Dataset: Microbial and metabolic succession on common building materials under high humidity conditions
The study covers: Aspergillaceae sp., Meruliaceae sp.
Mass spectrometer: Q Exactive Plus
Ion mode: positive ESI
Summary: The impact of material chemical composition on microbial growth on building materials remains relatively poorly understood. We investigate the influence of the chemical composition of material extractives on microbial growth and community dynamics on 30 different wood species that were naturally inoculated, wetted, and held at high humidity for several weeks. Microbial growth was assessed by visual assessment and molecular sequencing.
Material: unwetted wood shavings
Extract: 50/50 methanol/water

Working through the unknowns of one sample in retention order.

{"spectrum_id": "S1", "selected_ion_mz": 401.1565, "charge_state": "1+", "rt_seconds": 531, "ms2": [[98.9118, 41], [103.1314, 44], [137.0592, 66, "C8H9O2+"], [143.8402, 46], [167.0699, 101, "C9H11O3+"], [193.0493, 1000, "C10H9O4+"], [204.0756, 310, "C10H13NaO3+•"], [401.1584, 599, "C20H26NaO7+ (precursor)"]]}
ID: C20H26NaO7+; most likely C20H26O7 as [M+Na]+. No structure assigned. This scan alone may not settle the call. Estimated probability 0.87.
Ranked candidates for C20H26O7 [M+Na]+: 4,7,9,9'-Tetrahydroxy-3,3'-dimethoxy-8-O-4'-neolignan, COc1cc(C(O)C(CO)Oc2ccc(CCCO)cc2OC)ccc1O 39% | not listed 61%

{"spectrum_id": "S2", "selected_ion_mz": 396.2008, "charge_state": "1+", "rt_seconds": 533, "ms2": [[119.0491, 94, "C8H7O+"], [131.0491, 116, "C9H7O+"], [133.0644, 106, "C9H9O+"], [137.0594, 886, "C8H9O2+"], [147.0440, 219, "C9H7O2+"], [149.0596, 147, "C9H9O2+"], [151.0751, 800, "C9H11O2+"], [161.0593, 727, "C10H9O2+"], [162.0672, 229, "C10H10O2+•"], [163.0750, 666, "C10H11O2+"], [189.0906, 1000, "C12H13O2+"], [207.1011, 599, "C12H15O3+ (C8H15NO4 lost)"], [227.1054, 156], [255.1005, 270], [285.1112, 151, "C17H17O4+ (C3H13NO3 lost)"], [287.1269, 356, "C17H19O4+ (C3H11NO3 lost)"], [311.1258, 236], [313.1427, 112, "C19H21O4+ (CH9NO3 lost)"]]}
ID: [M+NH4]+ of C20H26O7, probably 4,7,9,9'-Tetrahydroxy-3,3'-dimethoxy-8-O-4'-neolignan, COc1cc(C(O)C(CO)Oc2ccc(CCCO)cc2OC)ccc1O. Estimated probability 0.72.
Ranked candidates for C20H26O7 [M+NH4]+: 4,7,9,9'-Tetrahydroxy-3,3'-dimethoxy-8-O-4'-neolignan, COc1cc(C(O)C(CO)Oc2ccc(CCCO)cc2OC)ccc1O 72% | not listed 28%

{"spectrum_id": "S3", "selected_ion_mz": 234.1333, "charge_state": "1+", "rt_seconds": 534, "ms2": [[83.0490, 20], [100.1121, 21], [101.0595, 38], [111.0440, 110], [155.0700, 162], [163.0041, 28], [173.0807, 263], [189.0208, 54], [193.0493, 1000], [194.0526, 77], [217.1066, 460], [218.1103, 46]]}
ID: Composition C10H20NO5+; not identified further. Much of the strong signal is not assigned to this ion.

{"spectrum_id": "S4", "selected_ion_mz": 433.1477, "charge_state": "1+", "rt_seconds": 534, "ms2": [[65.9683, 70], [86.9851, 61], [98.9839, 155], [131.0486, 80, "C9H7O+"], [137.0593, 310, "C8H9O2+"], [162.8898, 84], [167.0700, 341, "C9H11O3+"], [177.0546, 147, "C10H9O3+"], [179.0688, 110], [181.0493, 1000, "C9H9O4+"], [193.0493, 174, "C10H9O4+"], [205.0858, 81, "C12H13O3+"], [219.0648, 116, "C12H11O4+"], [233.0803, 142, "C13H13O4+"], [237.0921, 78], [265.2816, 73]]}
ID: C22H25O9+; most likely C22H24O9 as [M+H]+. No structure assigned. This scan alone may not settle the call. Estimated probability 0.72.
Ranked candidates for C22H24O9 [M+H]+: COc1cc(CC2C(=O)OCC2C(=O)c2cc(OC)c(O)c(OC)c2)cc(OC)c1O (in silico) 8% | COc1cc(C2OC(=O)C3C(c4cc(OC)c(O)c(OC)c4)OCC23)cc(OC)c1O (in silico) 4% | C=C(C(=O)c1cc(OC)c(O)c(OC)c1)C(CO)C(=O)c1cc(OC)c(O)c(OC)c1 3% | not listed 85%

{"spectrum_id": "S5", "selected_ion_mz": 385.1642, "charge_state": "1+", "rt_seconds": 535, "ms2": [[90.9849, 23], [131.0489, 235, "C9H7O+"], [132.0529, 26], [137.0598, 49, "C8H9O2+"], [151.0384, 23], [161.0590, 213, "C10H9O2+"], [163.0748, 97, "C10H11O2+"], [175.0752, 126, "C11H11O2+"], [189.0912, 219, "C12H13O2+ (C10H12O4 lost)"], [193.0491, 1000, "C10H9O4+ (C12H16O2 lost)"], [194.0525, 42], [200.8142, 22], [207.1015, 51, "C12H15O3+ (C10H10O3 lost)"], [311.1284, 28]]}
ID: Composition C22H25O6+; not identified further. This scan alone may not settle the call. Estimated probability 0.94.

{"spectrum_id": "S6", "selected_ion_mz": 397.1645, "charge_state": "1+", "rt_seconds": 535, "ms2": [[137.0595, 1000, "C8H9O2+"], [138.0627, 106], [147.0438, 151, "C9H7O2+"], [149.0596, 132, "C9H9O2+"], [151.0751, 611, "C9H11O2+"], [161.0594, 518, "C10H9O2+"], [162.0672, 203, "C10H10O2+•"], [163.0751, 464, "C10H11O2+"], [189.0907, 816, "C12H13O2+"], [190.0943, 131], [207.1011, 406, "C12H15O3+ (C11H10O3 lost)"], [213.0903, 107, "C14H13O2+ (C9H12O4 lost)"], [227.1069, 113, "C15H15O2+ (C8H10O4 lost)"], [255.1006, 198, "C16H15O3+ (C7H10O3 lost)"], [273.1119, 188, "C16H17O4+ (C7H8O2 lost)"], [285.1118, 120, "C17H17O4+ (C6H8O2 lost)"], [287.1276, 215, "C17H19O4+ (C6H6O2 lost)"], [311.1269, 130, "C19H19O4+ (C4H6O2 lost)"]]}
ID: Best ion formula, uncertain: C23H25O6+. This scan alone may not settle the call. Estimated probability 0.89.

{"spectrum_id": "S7", "selected_ion_mz": 575.2119, "charge_state": "1+", "rt_seconds": 538, "ms2": [[109.0648, 131, "C7H9O+"], [135.0437, 160, "C8H7O2+"], [137.0595, 1000, "C8H9O2+"], [149.0598, 158, "C9H9O2+"], [151.0753, 53, "C9H11O2+"], [165.0541, 346, "C9H9O3+"], [167.0701, 556, "C9H11O3+"], [179.0704, 130, "C10H11O3+"], [181.0495, 153, "C9H9O4+"], [197.0804, 658, "C10H13O4+"], [213.0915, 90, "C14H13O2+"], [243.1013, 121, "C15H15O3+"], [273.1118, 317, "C16H17O4+"], [274.1163, 93], [301.1066, 809, "C17H17O5+"], [354.1457, 129, "C21H22O5+•"], [397.1637, 435, "C23H25O6+ (C6H10O6 lost)"], [398.1678, 144]]}
ID: C29H35O12+; most likely C29H34O12 as [M+H]+. No structure assigned. Estimated probability 0.88.

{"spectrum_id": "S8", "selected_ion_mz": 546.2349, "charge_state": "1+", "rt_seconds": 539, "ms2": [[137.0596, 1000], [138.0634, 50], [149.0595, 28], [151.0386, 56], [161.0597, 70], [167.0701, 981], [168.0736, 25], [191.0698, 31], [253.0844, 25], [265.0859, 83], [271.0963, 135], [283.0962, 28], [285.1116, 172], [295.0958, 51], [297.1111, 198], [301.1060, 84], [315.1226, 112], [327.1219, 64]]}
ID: Candidate ion formulas, none certain: C28H36NO10+ (92% of fragment height).

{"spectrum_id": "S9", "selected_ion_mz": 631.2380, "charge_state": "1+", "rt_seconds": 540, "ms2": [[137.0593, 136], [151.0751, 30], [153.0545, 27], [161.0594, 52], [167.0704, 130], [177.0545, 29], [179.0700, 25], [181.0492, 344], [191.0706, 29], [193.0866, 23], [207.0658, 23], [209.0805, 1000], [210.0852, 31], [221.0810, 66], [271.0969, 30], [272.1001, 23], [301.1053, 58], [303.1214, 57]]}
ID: Candidate ion formulas, none certain: C32H39O13+ (91% of fragment height). If right, neutral C32H38O13, [M+H]+. Assuming C32H39O13+: assigned ions: 303.1214 C17H19O5+, 301.1053 C17H17O5+, 221.0810 C12H13O4+, 209.0805 C11H13O4+, 181.0492 C9H9O4+, 167.0704 C9H11O3+, 161.0594 C10H9O2+, 137.0593 C8H9O2+.

{"spectrum_id": "S10", "selected_ion_mz": 515.1910, "charge_state": "1+", "rt_seconds": 541, "ms2": [[135.0437, 45, "C8H7O2+"], [137.0596, 1000, "C8H9O2+"], [147.0433, 72, "C9H7O2+"], [149.0596, 284, "C9H9O2+"], [151.0388, 547, "C8H7O3+"], [165.0542, 44, "C9H9O3+"], [167.0706, 73, "C9H11O3+"], [177.0544, 944, "C10H9O3+"], [178.0602, 46], [179.0700, 92, "C10H11O3+"], [213.0911, 71, "C14H13O2+"], [221.0598, 46, "C15H9O2+"], [241.0855, 86, "C15H13O3+"], [265.0863, 48, "C17H13O3+"], [271.0963, 373, "C16H15O4+"], [273.1114, 172, "C16H17O4+"], [285.1113, 110, "C17H17O4+"], [297.1118, 88, "C18H17O4+"]]}
ID: C27H31O10+; most likely C27H30O10 as [M+H]+. No structure assigned. Estimated probability 0.80.
Ranked candidates for C27H30O10 [M+H]+: COc1cc(C(CO)C(=O)c2ccc(OC(CO)C(O)c3ccc(O)c(OC)c3)c(OC)c2)ccc1O 34% | not listed 66%

{"spectrum_id": "S11", "selected_ion_mz": 527.1910, "charge_state": "1+", "rt_seconds": 542, "ms2": [[123.0439, 84, "C7H7O2+"], [133.0280, 86, "C8H5O2+"], [137.0597, 548, "C8H9O2+"], [149.0598, 123, "C9H9O2+"], [151.0749, 106, "C9H11O2+"], [153.0546, 238, "C8H9O3+"], [155.0703, 239, "C8H11O3+"], [161.0589, 124, "C10H9O2+"], [165.0550, 104, "C9H9O3+"], [167.0703, 358, "C9H11O3+"], [177.0546, 95, "C10H9O3+"], [181.0496, 211, "C9H9O4+"], [183.0657, 105, "C9H11O4+"], [207.0660, 90], [233.0805, 101, "C13H13O4+"], [241.0872, 110], [293.1010, 119, "C15H17O6+"], [301.1066, 1000, "C17H17O5+"]]}
ID: Best ion formula, uncertain: C28H31O10+. Another ion of the same compound would help confirm this. Estimated probability 0.81.

{"spectrum_id": "S12", "selected_ion_mz": 524.2480, "charge_state": "1+", "rt_seconds": 544, "ms2": [[71.0491, 194, "C4H7O+"], [85.0283, 248, "C4H5O2+"], [137.0594, 530, "C8H9O2+"], [149.0596, 227, "C9H9O2+"], [151.0752, 1000, "C9H11O2+"], [161.0592, 166, "C10H9O2+"], [163.0752, 199, "C10H11O2+"], [177.0548, 196, "C10H9O3+"], [177.0906, 260, "C11H13O2+"], [179.0699, 385, "C10H11O3+"], [189.0907, 395, "C12H13O2+"], [203.0696, 168, "C12H11O3+"], [209.0805, 204, "C11H13O4+"], [255.1010, 225, "C16H15O3+"], [285.1107, 239, "C17H17O4+"], [287.1272, 863, "C17H19O4+"], [313.1428, 644, "C19H21O4+"], [331.1534, 369, "C19H23O5+ (C7H15NO5 lost)"]]}
ID: Tentatively COc1ccc(C2Oc3c(OC)cc(CCCO)cc3C2COC2OC(C)C(O)C(O)C2O)cc1O or a related isomer (C26H34O10, [M+NH4]+). Likely class: 2-arylbenzofuran flavonoids. Estimated probability 0.52.
Ranked candidates for C26H34O10 [M+NH4]+: Icariside E4, COc1cc(C2Oc3c(OC)cc(CCCO)cc3C2CO)ccc1OC1OC(C)C(O)C(O)C1O 30% | Dihydrodehydrodiconiferyl alcohol 9-O-, COc1cc(C2Oc3c(OC)cc(CCCO)cc3C2COC2OC(C)C(O)C(O)C2O)ccc1O 7% | COc1ccc(C2Oc3c(OC)cc(CCCO)cc3C2COC2OC(C)C(O)C(O)C2O)cc1O 3% | not listed 60%

{"spectrum_id": "S13", "selected_ion_mz": 477.2112, "charge_state": "1+", "rt_seconds": 544, "ms2": [[71.0490, 71, "C4H7O+"], [85.0281, 142, "C4H5O2+"], [137.0596, 1000, "C8H9O2+"], [149.0594, 56, "C9H9O2+"], [151.0387, 65, "C8H7O3+"], [151.0752, 381, "C9H11O2+"], [161.0598, 134, "C10H9O2+"], [163.0753, 57, "C10H11O2+"], [175.0754, 293, "C11H11O2+"], [177.0551, 49, "C10H9O3+"], [177.0910, 48, "C11H13O2+"], [179.0706, 59, "C10H11O3+"], [189.0912, 208, "C12H13O2+"], [191.0701, 139, "C11H11O3+"], [195.1016, 52, "C11H15O3+"], [203.0709, 78, "C12H11O3+"], [311.1271, 74, "C19H19O4+ (C6H14O5 lost)"], [367.1536, 47, "C22H23O5+ (C3H10O4 lost)"]]}
ID: C25H33O9+; most likely C25H32O9 as [M+H]+. No structure assigned. Estimated probability 0.83.

{"spectrum_id": "S14", "selected_ion_mz": 213.1117, "charge_state": "1+", "rt_seconds": 547, "ms2": [[79.0541, 55, "C6H7+ (C5H10O4 lost)"], [84.9595, 58], [99.0437, 72, "C5H7O2+ (C6H10O2 lost)"], [107.0490, 370, "C7H7O+ (C4H10O3 lost)"], [113.0597, 61, "C6H9O2+ (C5H8O2 lost)"], [135.0442, 76, "C8H7O2+ (C3H10O2 lost)"], [135.0802, 149, "C9H11O+ (C2H6O3 lost)"], [139.0388, 62, "C7H7O3+ (C4H10O lost)"], [140.0466, 97], [154.9671, 57], [155.0703, 103, "C8H11O3+ (C3H6O lost)"], [163.0392, 91], [163.0750, 251, "C10H11O2+ (CH6O2 lost)"], [167.0699, 1000, "C9H11O3+ (C2H6O lost)"], [168.0736, 55], [181.0497, 66], [195.1024, 139], [195.1384, 55]]}
ID: Tentatively 4-(3-hydroxypropyl)-2,6-dimethoxyphenol, COc1cc(CCCO)cc(OC)c1O (C11H16O4, [M+H]+). Likely class: Phenols. Estimated probability 0.64.
Ranked candidates for C11H16O4 [M+H]+: 4-(3-hydroxypropyl)-2,6-dimethoxyphenol, COc1cc(CCCO)cc(OC)c1O 64% | not listed 36%

{"spectrum_id": "S15", "selected_ion_mz": 435.2008, "charge_state": "1+", "rt_seconds": 551, "ms2": [[121.0644, 129, "C8H9O+"], [133.0649, 116, "C9H9O+"], [137.0596, 332, "C8H9O2+"], [149.0598, 133, "C9H9O2+"], [151.0753, 126, "C9H11O2+"], [157.0837, 252], [161.0595, 515, "C10H9O2+"], [163.0751, 236, "C10H11O2+"], [167.0698, 1000, "C9H11O3+"], [177.0548, 259, "C10H9O3+"], [181.0488, 422, "C9H9O4+"], [181.0856, 694, "C10H13O3+"], [189.0902, 595, "C12H13O2+"], [191.0706, 121, "C11H11O3+"], [209.0807, 127, "C11H13O4+"], [223.0595, 139, "C11H11O5+"], [285.1126, 219, "C17H17O4+ (C6H14O4 lost)"], [360.1556, 357, "C20H24O6+•"]]}
ID: C23H31O8+; most likely C23H30O8 as [M+H]+. No structure assigned. Estimated probability 0.82.

{"spectrum_id": "S16", "selected_ion_mz": 482.2381, "charge_state": "1+", "rt_seconds": 553, "ms2": [[137.0595, 994, "C8H9O2+"], [138.0629, 120], [151.0750, 130, "C9H11O2+"], [155.0700, 166, "C8H11O3+"], [161.0594, 191, "C10H9O2+"], [163.0753, 112, "C10H11O2+"], [167.0701, 546, "C9H11O3+"], [181.0855, 963, "C10H13O3+"], [189.0907, 1000, "C12H13O2+"], [207.1011, 238, "C12H15O3+"], [257.1165, 107, "C16H17O3+"], [285.1117, 378], [297.1111, 114], [315.1208, 190], [317.1373, 281, "C18H21O5+ (C6H15NO4 lost)"], [343.1528, 215], [360.1555, 277, "C20H24O6+•"], [361.1637, 386, "C20H25O6+ (C4H11NO3 lost)"]]}
ID: Tentatively COc1cc(C2Oc3c(OC)cc(CCCO)cc3C2CO)cc(OC)c1OC(CO)CO or a related isomer (C24H32O9, [M+NH4]+). Estimated probability 0.50.
Ranked candidates for C24H32O9 [M+NH4]+: COc1cc(C2Oc3c(OC)cc(CCCO)cc3C2CO)cc(OC)c1OC(CO)CO 24% | not listed 76%

{"spectrum_id": "S17", "selected_ion_mz": 441.1539, "charge_state": "1+", "rt_seconds": 554, "ms2": [[105.0700, 75, "C8H9+"], [131.0488, 95, "C9H7O+"], [151.0388, 61, "C8H7O3+"], [151.0753, 215, "C9H11O2+"], [161.0593, 61, "C10H9O2+"], [162.0675, 109, "C10H10O2+•"], [167.0700, 81, "C9H11O3+"], [177.0543, 60, "C10H9O3+"], [179.0703, 87, "C10H11O3+"], [181.0496, 82, "C9H9O4+"], [181.0853, 64, "C10H13O3+"], [191.0701, 234, "C11H11O3+"], [192.0776, 74], [251.0906, 235, "C13H15O5+ (C11H10O3 lost)"], [279.0863, 89, "C14H15O6+ (C10H10O2 lost)"], [313.1059, 1000, "C18H17O5+ (C6H8O3 lost)"], [314.1099, 311], [409.1266, 389, "C23H21O7+ (CH4O lost)"]]}
ID: Best ion formula, uncertain: C24H25O8+. Estimated probability 0.60.

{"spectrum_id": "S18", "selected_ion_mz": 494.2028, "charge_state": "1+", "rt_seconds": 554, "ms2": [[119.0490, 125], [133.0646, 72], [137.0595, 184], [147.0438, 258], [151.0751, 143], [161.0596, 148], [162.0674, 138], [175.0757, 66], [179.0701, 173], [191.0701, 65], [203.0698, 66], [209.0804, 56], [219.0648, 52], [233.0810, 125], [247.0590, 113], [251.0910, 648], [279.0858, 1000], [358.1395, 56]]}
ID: Candidate ion formulas, none certain: C24H32NO10+ (100% of fragment height).

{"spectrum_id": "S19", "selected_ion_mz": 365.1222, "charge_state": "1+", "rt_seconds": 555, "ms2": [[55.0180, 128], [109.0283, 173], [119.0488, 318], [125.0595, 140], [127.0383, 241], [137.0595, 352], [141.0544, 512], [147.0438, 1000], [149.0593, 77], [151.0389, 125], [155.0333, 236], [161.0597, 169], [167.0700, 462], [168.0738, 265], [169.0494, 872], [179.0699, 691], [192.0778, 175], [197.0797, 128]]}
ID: Candidate ion formulas, none certain: C18H21O8+ (92% of fragment height). Assuming C18H21O8+: peaks explained: 197.0797 C10H13O4+, 179.0699 C10H11O3+, 169.0494 C8H9O4+, 167.0700 C9H11O3+, 161.0597 C10H9O2+, 155.0333 C7H7O4+, 151.0389 C8H7O3+, 149.0593 C9H9O2+, 147.0438 C9H7O2+, 141.0544 C7H9O3+, 137.0595 C8H9O2+, 127.0383 C6H7O3+, 125.0595 C7H9O2+, 119.0488 C8H7O+, 109.0283 C6H5O2+, 55.0180 C3H3O+.

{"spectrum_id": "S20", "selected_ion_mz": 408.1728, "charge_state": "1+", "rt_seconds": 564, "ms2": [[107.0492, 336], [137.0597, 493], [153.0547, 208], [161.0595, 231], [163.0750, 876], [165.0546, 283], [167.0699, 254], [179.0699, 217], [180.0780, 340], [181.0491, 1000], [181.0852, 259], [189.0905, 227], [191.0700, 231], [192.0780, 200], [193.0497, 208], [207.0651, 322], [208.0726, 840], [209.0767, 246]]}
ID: Small ions: 153.0547 C8H9O3+, 107.0492 C7H7O+.

{"spectrum_id": "S21", "selected_ion_mz": 459.1644, "charge_state": "1+", "rt_seconds": 564, "ms2": [[153.0544, 208, "C8H9O3+"], [167.0698, 570, "C9H11O3+"], [203.0694, 218, "C12H11O3+"], [234.0858, 1000], [251.0900, 185, "C13H15O5+"], [307.0959, 460, "C19H15O4+ (C5H12O5 lost)"], [319.0954, 234], [323.0911, 330, "C19H15O5+ (C5H12O4 lost)"], [335.0898, 732], [336.0985, 247, "C20H16O5+•"], [337.1076, 423, "C20H17O5+ (C4H10O4 lost)"], [339.1222, 118, "C20H19O5+ (C4H8O4 lost)"], [352.1318, 254], [353.1028, 120, "C20H17O6+ (C4H10O3 lost)"], [355.1168, 445, "C20H19O6+ (C4H8O3 lost)"], [356.1255, 229, "C20H20O6+•"], [367.1171, 872, "C21H19O6+ (C3H8O3 lost)"], [368.1236, 404, "C21H20O6+•"]]}
ID: Composition C24H27O9+; not identified further. Estimated probability 0.92.

{"spectrum_id": "S22", "selected_ion_mz": 570.3392, "charge_state": "1+", "rt_seconds": 566, "ms2": [[86.0961, 83, "C5H12N+"], [104.1068, 670, "C5H14NO+"], [137.0593, 181, "C8H9O2+"], [149.0598, 32], [151.0390, 101, "C8H7O3+"], [151.0754, 29], [167.0700, 153, "C9H11O3+"], [175.0749, 33], [177.0548, 28], [179.0692, 35], [181.0496, 79, "C9H9O4+"], [181.0857, 198, "C10H13O3+"], [184.0731, 1000, "C5H15NO4P+"], [185.0767, 28], [189.0903, 34], [193.0848, 29], [203.0694, 26], [295.0944, 29]]}
ID: Tentatively the lipid LPC 18:1;O3 (C26H52NO10P, [M+H]+). Estimated probability 0.88.

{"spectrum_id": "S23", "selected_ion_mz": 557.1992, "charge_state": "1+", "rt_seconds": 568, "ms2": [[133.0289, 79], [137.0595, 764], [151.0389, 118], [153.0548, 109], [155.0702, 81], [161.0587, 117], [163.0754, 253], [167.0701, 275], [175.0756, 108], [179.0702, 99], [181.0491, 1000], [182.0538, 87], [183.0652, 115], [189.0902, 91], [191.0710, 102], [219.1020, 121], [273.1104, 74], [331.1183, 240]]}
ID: Small ions: 155.0702 C8H11O3+, 153.0548 C8H9O3+.

{"spectrum_id": "S24", "selected_ion_mz": 415.1376, "charge_state": "1+", "rt_seconds": 570, "ms2": [[107.0491, 250, "C7H7O+"], [137.0594, 854, "C8H9O2+"], [151.0752, 129, "C9H11O2+"], [161.0597, 103, "C10H9O2+"], [167.0700, 749, "C9H11O3+"], [175.0751, 109, "C11H11O2+"], [181.0492, 575, "C9H9O4+"], [195.0641, 149, "C10H11O4+"], [201.0545, 242, "C12H9O3+"], [205.0859, 137, "C12H13O3+"], [213.0904, 331, "C14H13O2+"], [225.0905, 126, "C15H13O2+ (C7H10O6 lost)"], [233.0804, 203, "C13H13O4+ (C9H10O4 lost)"], [243.1014, 397, "C15H15O3+ (C7H8O5 lost)"], [273.1117, 1000, "C16H17O4+ (C6H6O4 lost)"], [274.1149, 108], [351.1213, 108, "C21H19O5+ (CH2O2 + H2O lost)"], [354.1453, 148, "C21H22O5+•"]]}
ID: Tentatively COc1cc(C=C(C=O)C(C=O)=Cc2cc(OC)c(O)c(OC)c2)cc(OC)c1O (C22H22O8, [M+H]+). This scan alone may not settle the call. Estimated probability 0.60.
Ranked candidates for C22H22O8 [M+H]+: COc1cc(C=C(C=O)C(C=O)=Cc2cc(OC)c(O)c(OC)c2)cc(OC)c1O 60% | not listed 40%

{"spectrum_id": "S25", "selected_ion_mz": 378.1903, "charge_state": "1+", "rt_seconds": 572, "ms2": [[137.0595, 282, "C8H9O2+"], [149.0594, 129, "C9H9O2+"], [151.0751, 1000, "C9H11O2+"], [163.0750, 247, "C10H11O2+"], [167.0702, 77, "C9H11O3+"], [181.0491, 54, "C9H9O4+ (C11H19NO2 lost)"], [189.0907, 433, "C12H13O2+ (C8H15NO4 lost)"], [207.1007, 65, "C12H15O3+ (C8H13NO3 lost)"], [227.1059, 183, "C15H15O2+ (C5H13NO4 lost)"], [249.0909, 52, "C17H13O2+ (C3H15NO4 lost)"], [253.1219, 99, "C17H17O2+ (C3H11NO4 lost)"], [255.1010, 367], [281.1161, 73, "C18H17O3+ (C2H11NO3 lost)"], [285.1112, 226, "C17H17O4+ (C3H11NO2 lost)"], [287.1270, 642, "C17H19O4+ (C3H9NO2 lost)"], [288.1304, 55], [313.1425, 195, "C19H21O4+ (CH7NO2 lost)"], [331.1530, 61, "C19H23O5+ (CH5NO lost)"]]}
ID: Tentatively Dihydrodehydrodiconiferyl alcohol, COc1cc(C2Oc3c(OC)cc(CCCO)cc3C2CO)ccc1O or a related isomer (C20H24O6, [M+NH4]+). Estimated probability 0.63.
Ranked candidates for C20H24O6 [M+NH4]+: Dihydrodehydrodiconiferyl alcohol, COc1cc(C2Oc3c(OC)cc(CCCO)cc3C2CO)ccc1O 36% | COc1cc(C2Oc3c(OC)cc(C(O)C(C)O)cc3C2C)ccc1O 6% | not listed 58%
